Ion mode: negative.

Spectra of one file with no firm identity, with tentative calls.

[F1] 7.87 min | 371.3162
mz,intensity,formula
59.013,37,C2H3O2-
85.029,7,C4H5O2-
371.316,100,C22H43O4- precursor
Assignment: C22H43O4-; most likely C22H44O4 as [M-H]-. No structure assigned.

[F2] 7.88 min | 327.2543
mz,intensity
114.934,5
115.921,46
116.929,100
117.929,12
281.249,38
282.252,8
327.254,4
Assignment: Composition C19H35O4-; not identified further. A better scan would help confirm this. Some main peaks are unassigned, so the spectrum may be mixed.

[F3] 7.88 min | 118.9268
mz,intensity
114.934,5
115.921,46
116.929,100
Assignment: Reads as inorganic or metal-containing ion.

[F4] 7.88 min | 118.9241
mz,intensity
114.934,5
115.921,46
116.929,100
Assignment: Reads as inorganic or metal-containing ion.

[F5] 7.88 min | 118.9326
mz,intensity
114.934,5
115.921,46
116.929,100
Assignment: Reads as inorganic or metal-containing ion.

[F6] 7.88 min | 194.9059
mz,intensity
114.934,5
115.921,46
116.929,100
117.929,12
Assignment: Reads as inorganic or metal-containing ion.

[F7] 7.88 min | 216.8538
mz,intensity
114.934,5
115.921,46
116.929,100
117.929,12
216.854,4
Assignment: Reads as inorganic or metal-containing ion.

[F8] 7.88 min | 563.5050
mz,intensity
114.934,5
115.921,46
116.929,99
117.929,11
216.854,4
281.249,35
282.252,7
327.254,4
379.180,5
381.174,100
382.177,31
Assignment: Reads as inorganic or metal-containing ion.

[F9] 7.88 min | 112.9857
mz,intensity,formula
68.995,100,CF3- (loss of CO2)
112.986,5,C2F3O2- precursor
Assignment: Likely Trifluoroacetic acid, O=C(O)C(F)(F)F (C2HF3O2, [M-H]-).
Structure candidates for C2HF3O2 [M-H]-, most likely first: Trifluoroacetic acid, O=C(O)C(F)(F)F: 81%; something else: 19%

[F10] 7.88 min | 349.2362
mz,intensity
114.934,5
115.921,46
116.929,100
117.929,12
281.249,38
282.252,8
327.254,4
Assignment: Composition C19H34NaO4-; not identified further. This ion alone may not settle the call. Some main peaks are unassigned, so the spectrum may be mixed.

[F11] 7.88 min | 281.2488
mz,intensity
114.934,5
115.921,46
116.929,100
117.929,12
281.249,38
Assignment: Tentative composition C18H33O2-. Possibly formed in the source. Some main peaks are unassigned, so the spectrum may be mixed.

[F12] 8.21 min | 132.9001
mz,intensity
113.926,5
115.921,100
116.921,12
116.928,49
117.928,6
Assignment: Reads as inorganic or metal-containing ion.

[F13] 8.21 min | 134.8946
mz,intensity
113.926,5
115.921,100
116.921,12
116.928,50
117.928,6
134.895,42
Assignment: Reads as inorganic or metal-containing ion.

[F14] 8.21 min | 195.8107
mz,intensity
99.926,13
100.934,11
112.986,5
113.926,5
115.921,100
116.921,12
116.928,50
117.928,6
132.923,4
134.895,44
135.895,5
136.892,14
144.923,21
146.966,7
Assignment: Reads as inorganic or metal-containing ion.

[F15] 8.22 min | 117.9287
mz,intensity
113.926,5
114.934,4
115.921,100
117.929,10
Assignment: Reads as inorganic or metal-containing ion.

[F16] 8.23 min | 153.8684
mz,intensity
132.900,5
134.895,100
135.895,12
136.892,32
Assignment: Reads as inorganic or metal-containing ion.

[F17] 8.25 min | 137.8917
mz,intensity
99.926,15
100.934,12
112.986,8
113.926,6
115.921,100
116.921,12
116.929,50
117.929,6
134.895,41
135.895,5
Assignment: Reads as inorganic or metal-containing ion.

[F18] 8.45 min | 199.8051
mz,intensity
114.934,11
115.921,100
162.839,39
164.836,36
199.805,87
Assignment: Reads as inorganic or metal-containing ion.

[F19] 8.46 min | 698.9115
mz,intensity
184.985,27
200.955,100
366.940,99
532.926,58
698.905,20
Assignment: Reads as inorganic or metal-containing ion.

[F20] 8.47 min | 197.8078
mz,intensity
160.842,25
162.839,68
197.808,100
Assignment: Reads as inorganic or metal-containing ion. A better scan would help confirm this.

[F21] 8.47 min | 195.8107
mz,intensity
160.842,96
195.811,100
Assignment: Reads as inorganic or metal-containing ion.

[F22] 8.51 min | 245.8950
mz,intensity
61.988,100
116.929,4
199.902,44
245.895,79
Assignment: Reads as inorganic or metal-containing ion.

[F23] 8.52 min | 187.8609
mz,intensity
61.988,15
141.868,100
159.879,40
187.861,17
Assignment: Reads as inorganic or metal-containing ion.

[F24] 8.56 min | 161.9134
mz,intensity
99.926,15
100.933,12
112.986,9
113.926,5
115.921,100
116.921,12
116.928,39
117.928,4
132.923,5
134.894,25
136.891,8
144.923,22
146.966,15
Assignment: Reads as inorganic or metal-containing ion.

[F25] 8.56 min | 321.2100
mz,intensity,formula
96.960,22,HO4S-
254.986,8,
321.210,100,C16H33O4S- precursor
Assignment: C16H33O4S-; most likely C16H34O4S as [M-H]-. No structure assigned. Class: Organic sulfuric acids and derivatives. A better scan would help confirm this.
Structure candidates for C16H34O4S [M-H]-, most likely first: 2-hexyldecyl hydrogen sulfate, CCCCCCCCC(CCCCCC)COS(=O)(=O)O: 7%; Hexadecyl sulfate, CCCCCCCCCCCCCCCCOS(=O)(=O)O: 5%; 2,5-dimethyltetradecyl hydrogen sulfate, CCCCCCCCCC(C)CCC(C)COS(=O)(=O)O: 4%; something else: 84%
